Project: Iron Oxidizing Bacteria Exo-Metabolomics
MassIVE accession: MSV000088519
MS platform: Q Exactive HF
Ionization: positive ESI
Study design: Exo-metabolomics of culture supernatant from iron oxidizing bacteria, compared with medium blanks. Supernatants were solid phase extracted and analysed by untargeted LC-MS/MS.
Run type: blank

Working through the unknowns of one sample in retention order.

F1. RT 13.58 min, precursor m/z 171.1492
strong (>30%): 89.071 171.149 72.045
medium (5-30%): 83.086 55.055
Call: C9H19N2O+; most likely C9H18N2O as [M+H]+. No structure assigned. Estimated probability 0.90.
Assigned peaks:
m/z 55.055 C4H7+
m/z 72.045 C3H6NO+
m/z 83.086 C6H11+
m/z 89.071 C3H9N2O+
m/z 171.149 C9H19N2O+ precursor
Structure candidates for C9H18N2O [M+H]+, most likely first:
14% 3-Cyclohexyl-1,1-dimethylurea, CN(C)C(=O)NC1CCCCC1
86% other

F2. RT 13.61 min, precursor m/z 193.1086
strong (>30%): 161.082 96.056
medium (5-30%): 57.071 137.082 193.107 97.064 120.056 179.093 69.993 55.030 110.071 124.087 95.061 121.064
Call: Tentative composition C9H13N4O+. Estimated probability 0.73.
Assigned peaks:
m/z 55.030 C2H3N2+
m/z 57.071 C4H9+
m/z 95.061 C5H7N2+
m/z 96.056 C4H6N3+
m/z 110.071 C5H8N3+
m/z 120.056 C6H6N3+
m/z 124.087 C6H10N3+
m/z 137.082 C6H9N4+
m/z 161.082 C8H9N4+
m/z 179.093 C8H11N4O+
m/z 193.107 C9H13N4O+ precursor

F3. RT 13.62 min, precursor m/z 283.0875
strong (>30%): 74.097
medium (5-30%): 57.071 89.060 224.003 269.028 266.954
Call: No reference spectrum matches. Tentative formulas, best first: C16H12FN2O2+ (54% of fragment height). Small ions: 74.097 C4H12N+.

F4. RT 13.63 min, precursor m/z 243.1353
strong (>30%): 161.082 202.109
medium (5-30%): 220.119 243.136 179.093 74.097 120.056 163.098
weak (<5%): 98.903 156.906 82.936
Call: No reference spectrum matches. Tentative formulas, best first: C12H15N6+ (59% of fragment height). If C12H15N6+: fragments: 202.109 C10H12N5+, 163.098 C8H11N4+, 161.082 C8H9N4+, 120.056 C6H6N3+.

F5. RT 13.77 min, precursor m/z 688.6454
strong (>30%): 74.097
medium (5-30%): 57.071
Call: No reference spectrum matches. Tentative formulas, best first: C41H86NO6+ (77% of fragment height). Small ions: 74.097 C4H12N+, 57.071 C4H9+.

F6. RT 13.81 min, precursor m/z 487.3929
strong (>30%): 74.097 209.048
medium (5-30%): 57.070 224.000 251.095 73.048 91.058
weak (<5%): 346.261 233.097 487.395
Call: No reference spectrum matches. Tentative formulas, best first: C27H55N2O3S+ (79% of fragment height). Small ions: 74.097 C4H12N+, 57.070 C4H9+.

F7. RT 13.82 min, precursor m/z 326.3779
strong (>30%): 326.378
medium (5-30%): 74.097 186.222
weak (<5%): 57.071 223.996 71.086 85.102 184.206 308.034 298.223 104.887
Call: Tentatively Didecyl-dimethylammonium, CCCCCCCCCC[N+](C)(C)CCCCCCCCCC or a related isomer (C22H48N, [M]+). Class: Organonitrogen compounds. Estimated probability 0.64.
Assigned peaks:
m/z 57.071 C4H9+
m/z 71.086 C5H11+
m/z 74.097 C4H12N+
m/z 85.102 C6H13+
m/z 184.206 C12H26N+
m/z 186.222 C12H28N+
m/z 326.378 C22H48N+ precursor
Structure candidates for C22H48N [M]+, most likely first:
33% Didecyl-dimethylammonium, CCCCCCCCCC[N+](C)(C)CCCCCCCCCC
27% decyl-diethyl-octylazanium, CCCCCCCCCC[N+](CC)(CC)CCCCCCCC
40% other

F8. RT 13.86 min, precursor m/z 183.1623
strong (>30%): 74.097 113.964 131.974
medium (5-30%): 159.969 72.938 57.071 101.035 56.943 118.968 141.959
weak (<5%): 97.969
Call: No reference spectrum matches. No confident formula. Small ions: 74.097 C4H12N+.

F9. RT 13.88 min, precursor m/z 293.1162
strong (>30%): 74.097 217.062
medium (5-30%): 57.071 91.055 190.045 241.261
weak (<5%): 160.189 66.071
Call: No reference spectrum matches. No confident formula. Small ions: 91.055 C7H7+, 74.097 C4H12N+.

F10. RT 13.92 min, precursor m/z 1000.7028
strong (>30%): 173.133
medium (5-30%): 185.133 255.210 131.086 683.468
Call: Tentative composition C65H94NO7+. Estimated probability 0.66.
Assigned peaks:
m/z 131.086 C10H11+
m/z 173.133 C13H17+
m/z 185.133 C14H17+
m/z 683.468 C45H63O5+
Structure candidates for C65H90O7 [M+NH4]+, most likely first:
30% CC(C)c1ccc2c(c1)CCC1C(C)(C(=O)OCC(CO)(COC(=O)C3(C)CCCC4(C)c5ccc(C(C)C)cc5CCC34)COC(=O)C3(C)CCCC4(C)c5ccc(C(C)C)cc5CCC34)CCCC21C
4% CC(C)c1ccc2c(c1)CCC1CC(C)(C(=O)OCC(CO)(COC(=O)C3(C)CCCC4(C)c5ccc(C(C)C)cc5CCC34)COC(=O)C3(C)CCCC4(C)c5ccc(C(C)C)cc5CCC34)CCC21C
66% other

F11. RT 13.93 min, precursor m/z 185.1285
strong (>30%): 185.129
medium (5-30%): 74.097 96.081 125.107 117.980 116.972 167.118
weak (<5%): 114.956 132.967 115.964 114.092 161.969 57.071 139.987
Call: C9H17N2O2+; most likely C9H16N2O2 as [M+H]+. No structure assigned. Estimated probability 0.86.
Assigned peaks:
m/z 57.071 C4H9+
m/z 74.097 C4H12N+
m/z 96.081 C6H10N+
m/z 114.092 C6H12NO+
m/z 125.107 C7H13N2+
m/z 167.118 C9H15N2O+
m/z 185.129 C9H17N2O2+ precursor
Structure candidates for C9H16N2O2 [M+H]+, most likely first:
49% 3-(3,4,5,6-tetrahydro-2H-azepin-7-ylamino)propanoic acid, O=C(O)CCNC1=NCCCCC1
51% other

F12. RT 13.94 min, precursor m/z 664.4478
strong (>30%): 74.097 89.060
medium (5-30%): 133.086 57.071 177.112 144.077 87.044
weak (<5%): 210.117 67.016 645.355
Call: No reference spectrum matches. No confident formula. Small ions: 144.077 C5H10N3O2+, 89.060 C4H9O2+, 87.044 C4H7O2+, 74.097 C4H12N+.

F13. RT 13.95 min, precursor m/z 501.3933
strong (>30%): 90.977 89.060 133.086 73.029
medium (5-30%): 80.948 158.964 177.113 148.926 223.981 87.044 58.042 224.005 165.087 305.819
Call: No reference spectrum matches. No confident formula. Small ions: 133.086 C6H13O3+, 89.060 C4H9O2+, 87.044 C4H7O2+, 73.029 C3H5O2+.

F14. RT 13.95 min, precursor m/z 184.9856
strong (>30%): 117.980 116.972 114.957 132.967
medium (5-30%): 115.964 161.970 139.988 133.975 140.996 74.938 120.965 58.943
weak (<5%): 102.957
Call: Likely inorganic or metal-containing ion. Estimated probability 0.80.

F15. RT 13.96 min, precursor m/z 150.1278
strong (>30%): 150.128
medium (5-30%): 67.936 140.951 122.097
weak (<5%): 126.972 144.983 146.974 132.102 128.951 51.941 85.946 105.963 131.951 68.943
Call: Tentative composition C10H16N+. The call may need more than this one scan.

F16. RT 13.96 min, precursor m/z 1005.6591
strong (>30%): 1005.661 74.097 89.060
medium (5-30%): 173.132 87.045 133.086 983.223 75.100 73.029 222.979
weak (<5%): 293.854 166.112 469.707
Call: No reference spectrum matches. No confident formula. Small ions: 133.086 C6H13O3+, 89.060 C4H9O2+, 87.045 C4H7O2+, 74.097 C4H12N+, 73.029 C3H5O2+.

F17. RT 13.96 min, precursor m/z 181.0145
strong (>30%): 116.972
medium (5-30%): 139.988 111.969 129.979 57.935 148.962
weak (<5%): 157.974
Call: Likely inorganic or metal-containing ion. Estimated probability 0.80.

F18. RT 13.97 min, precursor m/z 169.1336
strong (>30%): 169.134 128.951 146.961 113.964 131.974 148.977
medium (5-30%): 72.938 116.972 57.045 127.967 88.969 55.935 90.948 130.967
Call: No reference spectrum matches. No confident formula. Small ions: 57.045 C2H5N2+.

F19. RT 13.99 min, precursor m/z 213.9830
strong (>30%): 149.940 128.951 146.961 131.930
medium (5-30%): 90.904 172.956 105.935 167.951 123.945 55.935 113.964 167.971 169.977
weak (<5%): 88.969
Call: Likely inorganic or metal-containing ion. Estimated probability 0.80.

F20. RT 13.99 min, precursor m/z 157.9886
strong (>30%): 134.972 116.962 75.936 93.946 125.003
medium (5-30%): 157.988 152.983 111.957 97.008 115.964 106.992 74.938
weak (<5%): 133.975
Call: Likely inorganic or metal-containing ion. Estimated probability 0.80.

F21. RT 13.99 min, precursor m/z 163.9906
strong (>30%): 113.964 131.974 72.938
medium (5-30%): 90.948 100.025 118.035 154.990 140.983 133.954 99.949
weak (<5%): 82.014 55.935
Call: Reads as iron adduct ion (FeC5H6N3+). Estimated probability 0.89.

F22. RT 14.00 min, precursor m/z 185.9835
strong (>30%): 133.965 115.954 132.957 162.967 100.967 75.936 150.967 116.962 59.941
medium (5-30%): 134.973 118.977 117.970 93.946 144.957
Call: Likely inorganic or metal-containing ion. Estimated probability 0.80.

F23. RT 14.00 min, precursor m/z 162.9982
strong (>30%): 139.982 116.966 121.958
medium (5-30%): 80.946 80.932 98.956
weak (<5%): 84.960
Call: Likely inorganic or metal-containing ion. Estimated probability 0.80.

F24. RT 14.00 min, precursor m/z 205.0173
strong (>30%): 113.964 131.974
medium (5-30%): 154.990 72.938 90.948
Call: Likely inorganic or metal-containing ion. Estimated probability 0.80.

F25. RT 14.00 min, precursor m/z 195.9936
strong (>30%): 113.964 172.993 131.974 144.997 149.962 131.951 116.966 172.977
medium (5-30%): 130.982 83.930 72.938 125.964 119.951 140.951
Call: Likely inorganic or metal-containing ion. Estimated probability 0.80.

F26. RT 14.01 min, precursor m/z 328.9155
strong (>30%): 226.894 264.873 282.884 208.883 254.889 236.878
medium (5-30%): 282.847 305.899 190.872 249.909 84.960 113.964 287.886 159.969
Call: Likely inorganic or metal-containing ion. Estimated probability 0.80.

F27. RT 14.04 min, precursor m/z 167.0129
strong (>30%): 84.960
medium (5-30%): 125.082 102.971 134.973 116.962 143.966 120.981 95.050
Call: Likely inorganic or metal-containing ion. Estimated probability 0.80.

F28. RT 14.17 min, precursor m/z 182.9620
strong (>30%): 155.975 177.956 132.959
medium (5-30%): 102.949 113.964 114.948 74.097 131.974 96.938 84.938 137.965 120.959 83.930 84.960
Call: Likely inorganic or metal-containing ion. Estimated probability 0.80.

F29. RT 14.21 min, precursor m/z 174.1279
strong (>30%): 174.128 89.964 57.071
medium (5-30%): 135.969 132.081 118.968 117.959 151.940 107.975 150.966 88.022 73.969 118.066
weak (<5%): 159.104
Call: Tentative composition C12H16N+.
